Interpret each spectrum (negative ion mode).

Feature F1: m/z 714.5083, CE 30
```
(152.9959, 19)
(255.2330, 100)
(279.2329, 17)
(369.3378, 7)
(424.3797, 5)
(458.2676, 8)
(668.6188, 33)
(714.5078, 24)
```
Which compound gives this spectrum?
Main product ions: 255.2330 C16H31O2-, 152.9959 C3H6O5P-. Ion C39H73NO8P-, likely [M-H]- of C39H74NO8P; structure open. Likely class: Glycerophospholipids. Observed at 6.0 min.
Ranked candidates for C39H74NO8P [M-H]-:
- LNAPE 16:0/N-18:2, CCCCCC=CCC=CCCCCCCCC(=O)NCCOP(=O)(O)OCC(O)COC(=O)CCCCCCCCCCCCCCC: 17%
- CCCC=CCC=CCCCCCCCC(=O)NCCOP(=O)(O)OCC(O)COC(=O)CCCCCCCCCCCCCCCCC: 4%
- CCCCC=CCC=CCCCCCCCC(=O)NCCOP(=O)(O)OCC(O)COC(=O)CCCCCCCCCCCCCCCC: 4%
- CCCCCCC=CCC=CCCCCCCCC(=O)NCCOP(=O)(O)OCC(O)COC(=O)CCCCCCCCCCCCCC: 4%
- something else: 71%

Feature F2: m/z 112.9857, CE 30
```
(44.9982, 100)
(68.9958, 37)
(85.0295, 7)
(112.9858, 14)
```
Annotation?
Neutral losses: CO2 to 68.9958. Ion formula C2F3O2-; adduct and structure open. Some main peaks are unassigned, so the spectrum may be mixed. Observed at 6.0 min.

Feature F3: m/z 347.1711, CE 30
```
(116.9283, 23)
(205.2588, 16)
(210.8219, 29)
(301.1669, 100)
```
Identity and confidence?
Ion formula C16H27O8-; adduct and structure open. Observed at 6.1 min.

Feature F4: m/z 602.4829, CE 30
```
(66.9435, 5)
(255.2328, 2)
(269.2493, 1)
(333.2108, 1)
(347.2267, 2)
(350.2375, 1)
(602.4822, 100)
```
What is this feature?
Best ion formula, uncertain: C34H68NO5S-. Observed at 6.1 min.
Ranked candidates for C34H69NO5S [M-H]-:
- CCCCCCCCCCCCCCCC(=O)NC(CS(=O)(=O)O)C(O)CCCCCCCCCCCCCCC: 21%
- something else: 79%

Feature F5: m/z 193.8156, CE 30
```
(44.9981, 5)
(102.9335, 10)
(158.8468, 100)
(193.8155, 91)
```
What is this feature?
Likely inorganic or metal-containing ion. Observed at 6.1 min.

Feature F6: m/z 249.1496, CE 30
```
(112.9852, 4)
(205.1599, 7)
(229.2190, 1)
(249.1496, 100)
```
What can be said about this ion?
Neutral losses: CO2 to 205.1599. Ion C15H21O3-, likely [M-H]- of C15H22O3; structure open. Observed at 6.1 min.
Ranked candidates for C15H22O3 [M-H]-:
- 3,5-Di-Tert-Butyl-4-Hydroxybenzoic Acid, CC(C)(C)c1cc(C(=O)O)cc(C(C)(C)C)c1O: 10%
- something else: 90%

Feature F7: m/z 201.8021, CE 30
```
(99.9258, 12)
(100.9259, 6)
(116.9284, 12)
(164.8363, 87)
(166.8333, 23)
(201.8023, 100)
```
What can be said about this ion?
Likely inorganic or metal-containing ion. Observed at 6.2 min.

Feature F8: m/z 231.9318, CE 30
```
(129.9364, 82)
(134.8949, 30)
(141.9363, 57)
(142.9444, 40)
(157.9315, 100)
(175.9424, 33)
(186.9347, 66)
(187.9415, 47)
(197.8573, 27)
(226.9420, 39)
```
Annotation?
Likely inorganic or metal-containing ion. Observed at 6.2 min.

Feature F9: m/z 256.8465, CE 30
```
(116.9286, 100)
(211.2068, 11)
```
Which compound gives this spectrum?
Likely inorganic or metal-containing ion. Observed at 6.3 min.

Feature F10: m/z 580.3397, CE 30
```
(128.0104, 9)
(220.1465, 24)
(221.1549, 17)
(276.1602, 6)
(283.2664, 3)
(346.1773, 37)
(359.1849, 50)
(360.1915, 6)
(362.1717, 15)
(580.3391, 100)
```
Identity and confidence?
Ion C33H46N3O6-, likely [M-H]- of C33H47N3O6; structure open. Observed at 6.3 min.

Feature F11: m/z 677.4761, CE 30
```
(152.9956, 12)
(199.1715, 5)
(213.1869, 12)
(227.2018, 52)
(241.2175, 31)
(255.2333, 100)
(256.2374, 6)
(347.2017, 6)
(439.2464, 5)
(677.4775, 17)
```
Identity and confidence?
Ion C36H70O9P-, likely [M-H]- of C36H71O9P; structure open. Likely class: Glycerophospholipids. Observed at 6.3 min.

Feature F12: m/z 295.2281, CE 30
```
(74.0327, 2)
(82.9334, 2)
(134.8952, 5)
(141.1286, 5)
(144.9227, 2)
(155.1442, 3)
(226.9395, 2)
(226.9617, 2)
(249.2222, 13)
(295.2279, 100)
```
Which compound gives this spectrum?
Neutral losses: CH2O2 to 249.2222. By mass alone: 155.1442 C10H19O-, 141.1286 C9H17O-. Observed at 6.3 min.

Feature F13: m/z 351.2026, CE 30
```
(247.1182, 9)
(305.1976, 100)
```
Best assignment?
Neutral losses: CH2O2 to 305.1976. Assigned ions: 305.1976 C15H29O6-, 247.1182 C11H19O6-. Ion formula C16H31O8-; adduct and structure open. Observed at 6.5 min.

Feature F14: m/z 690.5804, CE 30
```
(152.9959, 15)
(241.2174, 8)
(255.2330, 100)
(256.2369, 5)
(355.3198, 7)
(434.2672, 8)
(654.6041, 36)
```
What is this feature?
Neutral losses: HCl to 654.6041. Tentatively the lipid Cer 40:0;O4 (C40H81NO5, [M+Cl]-). Observed at 6.5 min.

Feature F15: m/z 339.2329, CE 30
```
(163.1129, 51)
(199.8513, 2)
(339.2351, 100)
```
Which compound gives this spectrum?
Ion C23H31O2-, likely [M-H]- of C23H32O2; structure open. Likely class: Benzene and substituted derivatives. Observed at 6.7 min.
Ranked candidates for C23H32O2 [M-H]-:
- 2,2`-Methylenebis(6-tert-butyl-p-cresol), Cc1cc(Cc2cc(C)cc(C(C)(C)C)c2O)c(O)c(C(C)(C)C)c1: 43%
- Cc1ccc(Cc2ccc(C)c(C(C)(C)C)c2O)c(O)c1C(C)(C)C: 5%
- Cc1cc(O)c(C(C)(C)C)cc1Cc1cc(C(C)(C)C)c(O)cc1C: 4%
- something else: 48%

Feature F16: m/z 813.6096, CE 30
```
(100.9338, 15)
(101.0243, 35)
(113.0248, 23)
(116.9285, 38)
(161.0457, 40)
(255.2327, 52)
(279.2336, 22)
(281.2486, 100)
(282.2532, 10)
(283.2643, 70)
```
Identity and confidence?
By mass alone: 161.0457 C6H9O5-, 113.0248 C5H5O3-, 101.0243 C4H5O3-. Commonly read as 161.0457 (hexose fragment), 113.0248 (hexuronic acid or hexose fragment), though other structures fit. Observed at 6.8 min.

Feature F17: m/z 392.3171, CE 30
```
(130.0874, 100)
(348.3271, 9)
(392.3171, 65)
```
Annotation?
Likely the lipid FA 18:2 amide of leucine (C24H43NO3, [M-H]-). Observed at 6.8 min.

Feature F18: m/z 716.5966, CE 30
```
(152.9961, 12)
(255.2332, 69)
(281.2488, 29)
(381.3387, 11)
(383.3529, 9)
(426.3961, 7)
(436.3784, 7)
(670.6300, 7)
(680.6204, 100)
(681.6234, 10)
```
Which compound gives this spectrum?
Neutral losses: HCl to 680.6204. Ion C42H83ClNO5-, likely [M+Cl]- of C42H83NO5; structure open. Observed at 6.9 min.

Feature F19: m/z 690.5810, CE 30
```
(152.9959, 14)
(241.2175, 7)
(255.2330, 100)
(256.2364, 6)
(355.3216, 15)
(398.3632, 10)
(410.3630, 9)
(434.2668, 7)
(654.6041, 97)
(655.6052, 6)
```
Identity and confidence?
Neutral losses: HCl to 654.6041. Fragments: 654.6041 C40H80NO5-, 355.3216 C22H43O3-, 255.2330 C16H31O2-, 152.9959 C4H6ClO4-. Tentatively the lipid Cer 40:0;O4 (C40H81NO5, [M+Cl]-). Observed at 6.9 min.

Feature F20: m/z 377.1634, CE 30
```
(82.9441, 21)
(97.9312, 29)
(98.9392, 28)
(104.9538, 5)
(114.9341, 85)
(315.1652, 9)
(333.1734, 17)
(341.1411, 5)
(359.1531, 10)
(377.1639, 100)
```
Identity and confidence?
Neutral losses: H2O to 359.1531, CO2 to 333.1734. Observed at 7.0 min.

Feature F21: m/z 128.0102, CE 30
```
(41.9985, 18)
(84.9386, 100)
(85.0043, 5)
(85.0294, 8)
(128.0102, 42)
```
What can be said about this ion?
Assigned ions: 85.0043 C2HN2O2-, 41.9985 CNO-. Ion C3H2N3O3-, likely [M-H]- of C3H3N3O3; structure open. Some main peaks are unassigned, so the spectrum may be mixed. Observed at 7.0 min.

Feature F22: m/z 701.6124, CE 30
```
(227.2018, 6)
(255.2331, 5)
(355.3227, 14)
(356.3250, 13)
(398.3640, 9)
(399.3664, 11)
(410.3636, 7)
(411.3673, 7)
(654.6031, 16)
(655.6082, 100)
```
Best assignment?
Neutral losses: CH2O2 to 655.6082. Ion formula C41H82NO7-; adduct and structure open. What was isolated is the M+1 isotope of that ion. Observed at 7.1 min.

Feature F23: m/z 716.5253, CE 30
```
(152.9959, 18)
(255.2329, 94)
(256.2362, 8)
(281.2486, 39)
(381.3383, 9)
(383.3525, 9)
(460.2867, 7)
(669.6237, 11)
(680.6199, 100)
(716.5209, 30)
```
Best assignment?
Assigned ions: 281.2486 C18H33O2-, 255.2329 C16H31O2-. Ion formula C39H75NO8P-; adduct and structure open. Likely class: Glycerophospholipids. The spectrum may be mixed. Observed at 7.2 min.

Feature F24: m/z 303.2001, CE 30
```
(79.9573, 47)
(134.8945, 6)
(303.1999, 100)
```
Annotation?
Ion C16H31O3S-, likely [M-H]- of C16H32O3S; structure open. This scan alone may not settle the call. Observed at 7.2 min.
Ranked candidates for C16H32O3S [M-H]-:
- hexadec-2-ene-1-sulfonic acid, CCCCCCCCCCCCCC=CCS(=O)(=O)O: 30%
- something else: 70%

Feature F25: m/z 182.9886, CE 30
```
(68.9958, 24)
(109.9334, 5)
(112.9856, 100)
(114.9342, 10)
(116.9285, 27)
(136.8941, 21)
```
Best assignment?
Likely inorganic or metal-containing ion. Observed at 7.3 min.

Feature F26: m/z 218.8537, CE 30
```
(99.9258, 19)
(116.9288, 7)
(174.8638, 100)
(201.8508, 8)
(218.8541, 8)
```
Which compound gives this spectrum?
Likely inorganic or metal-containing ion. Observed at 7.3 min.

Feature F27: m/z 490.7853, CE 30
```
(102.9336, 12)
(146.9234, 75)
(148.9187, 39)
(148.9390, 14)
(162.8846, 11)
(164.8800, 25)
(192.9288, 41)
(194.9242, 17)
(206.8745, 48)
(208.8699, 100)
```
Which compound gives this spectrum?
Likely inorganic or metal-containing ion. Observed at 7.3 min.

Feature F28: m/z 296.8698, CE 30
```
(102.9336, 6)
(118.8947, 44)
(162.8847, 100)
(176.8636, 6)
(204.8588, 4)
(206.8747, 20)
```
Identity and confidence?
Likely inorganic or metal-containing ion. Observed at 7.4 min.

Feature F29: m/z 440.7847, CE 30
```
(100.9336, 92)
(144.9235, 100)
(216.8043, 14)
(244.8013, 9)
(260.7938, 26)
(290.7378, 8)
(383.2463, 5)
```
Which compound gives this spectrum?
Likely inorganic or metal-containing ion. Observed at 7.4 min.

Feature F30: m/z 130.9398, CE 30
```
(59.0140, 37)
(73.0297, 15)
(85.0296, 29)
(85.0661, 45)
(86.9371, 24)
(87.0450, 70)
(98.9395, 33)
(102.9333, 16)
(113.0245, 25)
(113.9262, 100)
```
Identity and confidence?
Unassigned. Observed at 7.4 min.

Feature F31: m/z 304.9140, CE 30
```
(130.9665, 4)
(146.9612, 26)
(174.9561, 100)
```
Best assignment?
Likely inorganic or metal-containing ion. This scan alone may not settle the call. Observed at 7.4 min.

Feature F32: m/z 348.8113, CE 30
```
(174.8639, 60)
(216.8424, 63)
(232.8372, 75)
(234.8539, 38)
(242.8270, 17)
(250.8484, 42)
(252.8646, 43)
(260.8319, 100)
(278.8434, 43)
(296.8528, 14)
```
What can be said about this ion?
Likely inorganic or metal-containing ion. Observed at 7.4 min.

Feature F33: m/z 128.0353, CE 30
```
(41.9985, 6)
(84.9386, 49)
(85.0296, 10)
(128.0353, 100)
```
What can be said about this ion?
Neutral losses: HNCO to 85.0296. Ion formula C5H6NO3-; adduct and structure open. Observed at 7.4 min.

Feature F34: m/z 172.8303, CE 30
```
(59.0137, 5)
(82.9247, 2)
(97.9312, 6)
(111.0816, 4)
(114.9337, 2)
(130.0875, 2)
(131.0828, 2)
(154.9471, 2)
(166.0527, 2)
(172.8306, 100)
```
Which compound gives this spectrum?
Unassigned. Observed at 7.4 min.

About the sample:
Organism: Lacticaseibacillus casei
MS platform: Thermo Orbitrap Exploris 120
Method: negative ion mode, reversed phase
Medium: MRS
Genotype: wild type
Treatment: hydrogen peroxide oxidative stress
Dose: 1.5 mM
Material: bacterial cells
Time: 2 hours
Project: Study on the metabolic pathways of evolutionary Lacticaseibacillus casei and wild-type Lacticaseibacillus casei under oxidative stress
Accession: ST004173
